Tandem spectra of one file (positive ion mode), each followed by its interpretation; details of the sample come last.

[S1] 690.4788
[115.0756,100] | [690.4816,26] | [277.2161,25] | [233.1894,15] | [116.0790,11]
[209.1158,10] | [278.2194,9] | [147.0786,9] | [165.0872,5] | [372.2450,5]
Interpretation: Tentative composition C36H68NO11+. This ion alone may not settle the call. Confidence 0.52. Elutes at 7.7 min.
Peak formulas, by exact mass: 115.0756 = C6H11O2+; 233.1894 = C16H25O+; 277.2161 = C18H29O2+; 690.4816 = C36H68NO11+ precursor

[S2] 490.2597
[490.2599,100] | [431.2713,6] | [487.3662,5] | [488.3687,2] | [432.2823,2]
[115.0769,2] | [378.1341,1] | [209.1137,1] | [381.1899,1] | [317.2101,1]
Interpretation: Tentative composition C25H41NNaO5S+. This ion alone may not settle the call. Elutes at 7.5 min.

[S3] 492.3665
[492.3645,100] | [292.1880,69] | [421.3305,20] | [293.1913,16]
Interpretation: Ion C27H51NNaO5+, likely [M+Na]+ of C27H51NO5; structure open. Likely class: Carboxylic acids and derivatives. Confidence 0.79. Elutes at 8.6 min.
Peak formulas, by exact mass: 292.1880 = C15H27NNaO3+; 421.3305 = C26H45O4+ loss of CH6NNaO; 492.3645 = C27H51NNaO5+ precursor

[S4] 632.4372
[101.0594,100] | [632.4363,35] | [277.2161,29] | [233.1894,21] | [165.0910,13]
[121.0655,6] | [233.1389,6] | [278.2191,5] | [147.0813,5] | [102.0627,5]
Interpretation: [M+NH4]+ of C33H58O10; a weak lead is CCCCCCCCc1ccc(OCCOCCOCCOCCOCCOCCOCCOCCC(=O)OCC)cc1 or something close to it. Confidence 0.51. Elutes at 7.4 min.
Candidates for C33H58O10 [M+NH4]+, with the chance of each: CCC(=O)OCCOCCOCCOCCOCCOCCOCCOCCOc1ccc(C(C)(C)CC(C)(C)C)cc1 (in silico) 0.08; CCCCCCCCc1ccc(OCCOCCOCCOCCOCCOCCOCCOCCC(=O)OCC)cc1 0.03; not listed 0.89
Peak formulas, by exact mass: 101.0594 = C5H9O2+; 121.0655 = C8H9O+; 165.0910 = C10H13O2+; 233.1389 = C11H21O5+; 233.1894 = C16H25O+; 277.2161 = C18H29O2+; 632.4363 = C33H62NO10+ precursor

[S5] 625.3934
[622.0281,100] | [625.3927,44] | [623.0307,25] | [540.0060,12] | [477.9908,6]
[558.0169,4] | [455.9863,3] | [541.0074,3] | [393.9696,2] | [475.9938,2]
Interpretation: Tentative composition C32H58NaO10+. This ion alone may not settle the call. Much of the strong signal is not assigned to this ion. Elutes at 6.9 min.

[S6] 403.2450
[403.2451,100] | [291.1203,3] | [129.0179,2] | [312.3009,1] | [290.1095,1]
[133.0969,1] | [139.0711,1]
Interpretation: Ion C22H36NaO5+, likely [M+Na]+ of C22H36O5; structure open. A better scan would help confirm this. Confidence 0.74. Elutes at 7.4 min.
Peak formulas, by exact mass: 129.0179 = C5H5O4+; 291.1203 = C14H20NaO5+; 403.2451 = C22H36NaO5+ precursor

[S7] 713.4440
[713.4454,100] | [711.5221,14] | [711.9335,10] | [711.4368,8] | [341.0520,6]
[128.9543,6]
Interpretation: Tentative composition C36H66NaO12+. This ion alone may not settle the call. Elutes at 8.6 min.

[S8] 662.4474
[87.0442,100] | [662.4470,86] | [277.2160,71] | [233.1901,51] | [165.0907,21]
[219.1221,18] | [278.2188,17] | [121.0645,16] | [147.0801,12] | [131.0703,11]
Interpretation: [M+NH4]+ of C34H60O11; a weak lead is CCCCCCCCc1ccc(OCCOCCOCCOCCOCCOCCOCCOCCOCCOC(C)=O)cc1 or something close to it. Confidence 0.52. Elutes at 7.1 min.
Candidates for C34H60O11 [M+NH4]+, with the chance of each: CCCCCCCCc1ccc(OCCOCCOCCOCCOCCOCCOCCOCCOCCOC(C)=O)cc1 0.22; CC(=O)OCCOCCOCCOCCOCCOCCOCCOCCOCCOc1ccc(C(C)(C)CC(C)(C)C)cc1 (in silico) 0.06; not listed 0.72
Peak formulas, by exact mass: 87.0442 = C4H7O2+; 121.0645 = C8H9O+; 131.0703 = C6H11O3+; 147.0801 = C10H11O+; 165.0907 = C10H13O2+; 219.1221 = C10H19O5+; 233.1901 = C16H25O+; 277.2160 = C18H29O2+; 662.4470 = C34H64NO11+ precursor

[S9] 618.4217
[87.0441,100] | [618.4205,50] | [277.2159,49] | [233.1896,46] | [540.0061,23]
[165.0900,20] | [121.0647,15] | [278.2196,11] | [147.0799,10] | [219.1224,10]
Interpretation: [M+NH4]+ of C32H56O10; a weak lead is CCCCCCCCc1ccc(OCCOCCOCCOCCOCCOCCOCCOCCOC(C)=O)cc1 or something close to it. Confidence 0.51. Elutes at 7.2 min.
Candidates for C32H56O10 [M+NH4]+, with the chance of each: CCCCCCCCc1ccc(OCCOCCOCCOCCOCCOCCOCCOCCOC(C)=O)cc1 0.28; CC(=O)OCCOCCOCCOCCOCCOCCOCCOCCOc1ccc(C(C)(C)CC(C)(C)C)cc1 (in silico) 0.11; not listed 0.61
Peak formulas, by exact mass: 87.0441 = C4H7O2+; 121.0647 = C8H9O+; 147.0799 = C10H11O+; 165.0900 = C10H13O2+; 219.1224 = C10H19O5+; 233.1896 = C16H25O+; 277.2159 = C18H29O2+; 618.4205 = C32H60NO10+ precursor

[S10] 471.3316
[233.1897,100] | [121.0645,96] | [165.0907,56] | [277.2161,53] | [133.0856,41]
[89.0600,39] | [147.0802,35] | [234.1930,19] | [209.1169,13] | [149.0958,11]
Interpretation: [M+H]+ of C26H46O7; best candidate, uncertain: CC(C)(C)CC(C)(C)c1ccc(OCCOCCOCCOCCOCCOCCO)cc1. Likely class: Benzene and substituted derivatives. Confidence 0.64. Elutes at 6.6 min.
Candidates for C26H46O7 [M+H]+, with the chance of each: CC(C)(C)CC(C)(C)c1ccc(OCCOCCOCCOCCOCCOCCO)cc1 0.64; not listed 0.36
Peak formulas, by exact mass: 121.0645 = C8H9O+; 147.0802 = C10H11O+; 149.0958 = C10H13O+; 165.0907 = C10H13O2+; 209.1169 = C12H17O3+; 233.1897 = C16H25O+; 277.2161 = C18H29O2+

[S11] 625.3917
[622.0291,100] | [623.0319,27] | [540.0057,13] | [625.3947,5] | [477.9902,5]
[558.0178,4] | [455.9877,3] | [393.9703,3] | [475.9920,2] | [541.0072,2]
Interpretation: Tentative composition C34H57O10+. This spectrum alone may not be enough to confirm it. Much of the strong signal is not assigned to this ion. Elutes at 8.6 min.

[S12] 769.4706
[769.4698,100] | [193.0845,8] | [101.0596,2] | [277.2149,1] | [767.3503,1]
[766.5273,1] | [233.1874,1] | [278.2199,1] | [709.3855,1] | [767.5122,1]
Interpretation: The ion is C39H70NaO13+. This ion alone may not settle the call. Elutes at 7.4 min.

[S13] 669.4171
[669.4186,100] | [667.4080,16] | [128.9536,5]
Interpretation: Tentative composition C34H62NaO11+. This ion alone may not settle the call. Elutes at 8.2 min.

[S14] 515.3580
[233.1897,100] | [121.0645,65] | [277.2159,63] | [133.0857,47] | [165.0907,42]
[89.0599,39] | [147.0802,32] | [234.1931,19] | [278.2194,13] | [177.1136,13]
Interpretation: [M+H]+ of C28H50O8; best candidate, uncertain: CC(C)(C)CC(C)(C)c1ccc(OCCOCCOCCOCCOCCOCCOCCO)cc1. Likely class: Benzene and substituted derivatives. Confidence 0.65. Elutes at 6.6 min.
Candidates for C28H50O8 [M+H]+, with the chance of each: CC(C)(C)CC(C)(C)c1ccc(OCCOCCOCCOCCOCCOCCOCCO)cc1 0.65; CCCCCCCCc1ccc(OCCOCCOCCOCCOCCOCCOCCO)cc1 0.03; not listed 0.32
Peak formulas, by exact mass: 121.0645 = C8H9O+; 147.0802 = C10H11O+; 165.0907 = C10H13O2+; 233.1897 = C16H25O+; 277.2159 = C18H29O2+

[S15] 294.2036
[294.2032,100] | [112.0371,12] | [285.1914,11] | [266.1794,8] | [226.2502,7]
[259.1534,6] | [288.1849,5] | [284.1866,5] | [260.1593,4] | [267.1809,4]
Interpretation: [M+Na]+ of C15H29NO3; a weak lead is N-Dodecanoyl-N-methylglycine, CCCCCCCCCCCC(=O)N(C)CC(=O)O or something close to it. Elutes at 6.3 min.

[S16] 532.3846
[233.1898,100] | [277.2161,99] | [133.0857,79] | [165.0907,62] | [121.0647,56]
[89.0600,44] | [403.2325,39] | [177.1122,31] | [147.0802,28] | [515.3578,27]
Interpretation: Likely CC(C)(C)CC(C)(C)c1ccc(OCCOCCOCCOCCOCCOCCOCCO)cc1 (C28H50O8, [M+NH4]+). Likely class: Benzene and substituted derivatives. Confidence 0.76. Elutes at 6.7 min.
Candidates for C28H50O8 [M+NH4]+, with the chance of each: CC(C)(C)CC(C)(C)c1ccc(OCCOCCOCCOCCOCCOCCOCCO)cc1 0.76; not listed 0.24
Peak formulas, by exact mass: 121.0647 = C8H9O+; 147.0802 = C10H11O+; 165.0907 = C10H13O2+; 233.1898 = C16H25O+; 277.2161 = C18H29O2+; 403.2325 = C20H35O8+; 515.3578 = C28H51O8+ loss of NH3

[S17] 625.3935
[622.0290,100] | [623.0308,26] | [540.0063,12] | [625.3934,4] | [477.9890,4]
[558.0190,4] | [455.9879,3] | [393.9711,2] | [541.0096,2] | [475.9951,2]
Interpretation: Tentative composition C34H57O10+. This spectrum alone may not be enough to confirm it. Much of the strong signal is not assigned to this ion. Elutes at 8.3 min.

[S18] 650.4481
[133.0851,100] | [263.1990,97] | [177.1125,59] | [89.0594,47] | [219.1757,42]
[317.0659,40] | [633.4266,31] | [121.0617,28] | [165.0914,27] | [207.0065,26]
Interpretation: Ion C33H64NO11+, likely [M+NH4]+ of C33H60O11; structure open. Elutes at 6.5 min.

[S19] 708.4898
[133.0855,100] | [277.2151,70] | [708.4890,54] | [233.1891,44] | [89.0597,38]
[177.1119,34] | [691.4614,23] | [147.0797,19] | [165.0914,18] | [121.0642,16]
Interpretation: Ion C36H70NO12+, likely [M+NH4]+ of C36H66O12; structure open. Confidence 0.87. Elutes at 6.8 min.
Candidates for C36H66O12 [M+NH4]+, with the chance of each: Octoxynol-11, CC(C)(C)CC(C)(C)c1ccc(OCCOCCOCCOCCOCCOCCOCCOCCOCCOCCOCCO)cc1 0.44; CCCCCCCCc1ccc(OCCOCCOCCOCCOCCOCCOCCOCCOCCOCCOCCO)cc1 0.20; not listed 0.36
Peak formulas, by exact mass: 89.0597 = C4H9O2+; 121.0642 = C8H9O+; 133.0855 = C6H13O3+; 147.0797 = C10H11O+; 165.0914 = C10H13O2+; 177.1119 = C8H17O4+; 233.1891 = C16H25O+; 277.2151 = C18H29O2+; 691.4614 = C36H67O12+ loss of NH3; 708.4890 = C36H70NO12+ precursor

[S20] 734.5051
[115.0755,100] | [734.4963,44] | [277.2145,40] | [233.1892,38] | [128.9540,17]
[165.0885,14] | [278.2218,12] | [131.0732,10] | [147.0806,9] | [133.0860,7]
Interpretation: [M+NH4]+ of C38H68O12; best candidate, uncertain: CCCCCCCCc1ccc(OCCOCCOCCOCCOCCOCCOCCOCCOCCOCCOC(=O)CCC)cc1. Likely class: Phenol ethers. Confidence 0.59. Elutes at 7.7 min.
Candidates, with the chance of each: CCCCCCCCc1ccc(OCCOCCOCCOCCOCCOCCOCCOCCOCCOCCOC(=O)CCC)cc1 as [M+NH4]+ 0.59; C=COCCOCCOCCOCCOCCOCCOCCOCCOCCOCCOCCOc1ccc(CCCCCCCC)cc1 as [M+NH4]+ 0.05; CCCCCCCCc1ccc(OCCOCCOCCOCCOCCOCCOCCOCCOCCOCCOCCOCCN)cc1 as [M+H]+ 0.04; CCCC(=O)OCCOCCOCCOCCOCCOCCOCCOCCOCCOCCOc1ccc(C(C)(C)CC(C)(C)C)cc1 as [M+NH4]+ (in silico) 0.03; not listed 0.29
Peak formulas, by exact mass: 115.0755 = C6H11O2+; 133.0860 = C6H13O3+; 147.0806 = C10H11O+; 233.1892 = C16H25O+; 734.4963 = C38H72NO12+ precursor

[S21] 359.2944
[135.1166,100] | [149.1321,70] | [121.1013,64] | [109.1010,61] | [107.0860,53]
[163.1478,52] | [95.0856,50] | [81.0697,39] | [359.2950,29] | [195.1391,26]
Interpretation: [M+H-H2O]+ of C24H40O3; best candidate, uncertain: Lithocholic acid, CC(CCC(=O)O)C1CCC2C3CCC4CC(O)CCC4(C)C3CCC12C. Likely class: Steroids and steroid derivatives. Confidence 0.60. Elutes at 6.9 min.
Candidates for C24H40O3 [M+H-H2O]+, with the chance of each: Lithocholic acid, CC(CCC(=O)O)C1CCC2C3CCC4CC(O)CCC4(C)C3CCC12C 0.60; CC(CCC(=O)O)C1CCC2C3CCC4CCCC(O)C4(C)C3CCC12C 0.04; 7alpha-Hydroxy-5beta-cholan-24-oic Acid, CC(CCC(=O)O)C1CCC2C3C(O)CC4CCCCC4(C)C3CCC12C 0.03; not listed 0.33
Peak formulas, by exact mass: 81.0697 = C6H9+; 95.0856 = C7H11+; 107.0860 = C8H11+; 109.1010 = C8H13+; 121.1013 = C9H13+; 135.1166 = C10H15+; 149.1321 = C11H17+; 163.1478 = C12H19+; 359.2950 = C24H39O2+ precursor

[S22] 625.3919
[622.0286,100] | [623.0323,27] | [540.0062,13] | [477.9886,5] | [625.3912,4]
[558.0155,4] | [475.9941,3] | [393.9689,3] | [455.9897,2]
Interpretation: Tentative composition C34H57O10+. This spectrum alone may not be enough to confirm it. Much of the strong signal is not assigned to this ion. Elutes at 8.4 min.

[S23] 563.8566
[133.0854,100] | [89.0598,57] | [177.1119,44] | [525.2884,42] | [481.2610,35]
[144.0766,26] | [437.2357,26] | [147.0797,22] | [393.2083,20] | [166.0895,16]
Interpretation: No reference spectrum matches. Formula: undetermined. By mass alone: 144.0766 C5H10N3O2+, 89.0598 C4H9O2+. Possible markers: 89.0598 (polyethylene glycol unit). Elutes at 6.2 min.

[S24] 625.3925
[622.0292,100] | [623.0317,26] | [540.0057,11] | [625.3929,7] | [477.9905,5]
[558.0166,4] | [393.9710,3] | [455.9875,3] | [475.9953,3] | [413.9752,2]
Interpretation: Tentative composition C34H57O10+. This spectrum alone may not be enough to confirm it. Much of the strong signal is not assigned to this ion. Elutes at 8.7 min.

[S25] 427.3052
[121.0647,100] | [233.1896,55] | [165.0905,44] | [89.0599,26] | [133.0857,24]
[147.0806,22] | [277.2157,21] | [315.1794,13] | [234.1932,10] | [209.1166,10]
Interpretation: [M+H]+ of C24H42O6; best candidate, uncertain: CC(C)(C)CC(C)(C)c1ccc(OCCOCCOCCOCCOCCO)cc1. Likely class: Benzene and substituted derivatives. Confidence 0.65. Elutes at 6.7 min.
Candidates for C24H42O6 [M+H]+, with the chance of each: CC(C)(C)CC(C)(C)c1ccc(OCCOCCOCCOCCOCCO)cc1 0.65; CCCCCC(C)(C)c1ccc(OCCOCCOCCOCCOCCO)cc1 0.04; not listed 0.31
Peak formulas, by exact mass: 121.0647 = C8H9O+; 147.0806 = C10H11O+; 165.0905 = C10H13O2+; 209.1166 = C12H17O3+; 233.1896 = C16H25O+; 277.2157 = C18H29O2+; 315.1794 = C16H27O6+

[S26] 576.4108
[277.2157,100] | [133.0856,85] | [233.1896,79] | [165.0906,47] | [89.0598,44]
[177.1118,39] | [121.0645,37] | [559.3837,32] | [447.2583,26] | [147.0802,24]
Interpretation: [M+NH4]+ of C30H54O9; best candidate, uncertain: Anapoe-X-114, CC(C)(C)CC(C)(C)c1ccc(OCCOCCOCCOCCOCCOCCOCCOCCO)cc1. Likely class: Benzene and substituted derivatives. Confidence 0.59. Elutes at 6.7 min.
Candidates for C30H54O9 [M+NH4]+, with the chance of each: Anapoe-X-114, CC(C)(C)CC(C)(C)c1ccc(OCCOCCOCCOCCOCCOCCOCCOCCO)cc1 0.59; not listed 0.41
Peak formulas, by exact mass: 89.0598 = C4H9O2+; 121.0645 = C8H9O+; 133.0856 = C6H13O3+; 147.0802 = C10H11O+; 165.0906 = C10H13O2+; 177.1118 = C8H17O4+; 233.1896 = C16H25O+; 277.2157 = C18H29O2+; 447.2583 = C22H39O9+; 559.3837 = C30H55O9+ loss of NH3

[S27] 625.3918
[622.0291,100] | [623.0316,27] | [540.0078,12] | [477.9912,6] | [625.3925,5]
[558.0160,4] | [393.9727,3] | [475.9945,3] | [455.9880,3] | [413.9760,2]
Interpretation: Tentative composition C34H57O10+. This spectrum alone may not be enough to confirm it. Much of the strong signal is not assigned to this ion. Elutes at 8.2 min.

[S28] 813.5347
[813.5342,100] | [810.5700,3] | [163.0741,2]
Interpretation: Tentative composition C42H78NaO13+. This ion alone may not settle the call. Elutes at 7.7 min.

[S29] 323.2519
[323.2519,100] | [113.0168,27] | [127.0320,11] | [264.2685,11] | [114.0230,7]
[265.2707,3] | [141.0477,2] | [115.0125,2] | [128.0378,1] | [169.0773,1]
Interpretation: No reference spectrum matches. Ranked ion formulas (unconfirmed): C19H35N2S+, score 0.65. Under C19H35N2S+: peaks explained: 264.2685 C18H34N+, 141.0477 C6H9N2S+, 127.0320 C5H7N2S+, 113.0168 C4H5N2S+. Elutes at 7.0 min.

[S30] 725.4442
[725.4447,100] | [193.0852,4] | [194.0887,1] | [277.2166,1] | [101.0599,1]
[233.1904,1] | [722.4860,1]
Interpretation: Tentative composition C43H67O5P2+. A better scan would help confirm this. Elutes at 7.4 min.

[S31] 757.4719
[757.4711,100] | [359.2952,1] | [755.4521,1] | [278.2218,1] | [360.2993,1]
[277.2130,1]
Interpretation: Tentative composition C38H70NaO13+. This ion alone may not settle the call. Confidence 0.61. Elutes at 6.8 min.
Peak formulas, by exact mass: 277.2130 = C16H30NaO2+; 359.2952 = C24H39O2+; 757.4711 = C38H70NaO13+ precursor

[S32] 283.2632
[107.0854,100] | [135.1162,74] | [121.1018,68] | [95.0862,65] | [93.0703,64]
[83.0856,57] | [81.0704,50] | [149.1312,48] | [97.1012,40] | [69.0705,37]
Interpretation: Ion C18H35O2+, likely [M+H]+ of C18H34O2; structure open. Likely class: Fatty Acyls. Confidence 0.86. Elutes at 7.1 min.
Peak formulas, by exact mass: 69.0705 = C5H9+; 81.0704 = C6H9+; 83.0856 = C6H11+; 93.0703 = C7H9+; 95.0862 = C7H11+; 97.1012 = C7H13+; 107.0854 = C8H11+; 121.1018 = C9H13+; 135.1162 = C10H15+

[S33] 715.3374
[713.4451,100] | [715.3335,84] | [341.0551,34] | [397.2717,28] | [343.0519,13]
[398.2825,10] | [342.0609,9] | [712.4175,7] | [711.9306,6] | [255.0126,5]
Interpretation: Tentative composition C41H53ClNaO7+. This ion alone may not settle the call. Elutes at 8.5 min.

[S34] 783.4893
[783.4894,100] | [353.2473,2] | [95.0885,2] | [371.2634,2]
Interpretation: Tentative composition C40H72NaO13+. This ion alone may not settle the call. Elutes at 7.6 min.

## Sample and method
Species: Homo sapiens
Instrument: maXis
Study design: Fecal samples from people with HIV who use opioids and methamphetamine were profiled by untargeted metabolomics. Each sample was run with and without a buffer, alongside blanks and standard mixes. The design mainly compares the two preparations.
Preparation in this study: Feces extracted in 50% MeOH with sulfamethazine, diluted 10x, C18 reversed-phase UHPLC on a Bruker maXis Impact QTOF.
Method: C18 RP-UHPLC, Bruker maXis Impact
Clinical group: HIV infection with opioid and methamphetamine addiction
Treatment: with buffer
Extract: 50% methanol
Material: feces
Dataset: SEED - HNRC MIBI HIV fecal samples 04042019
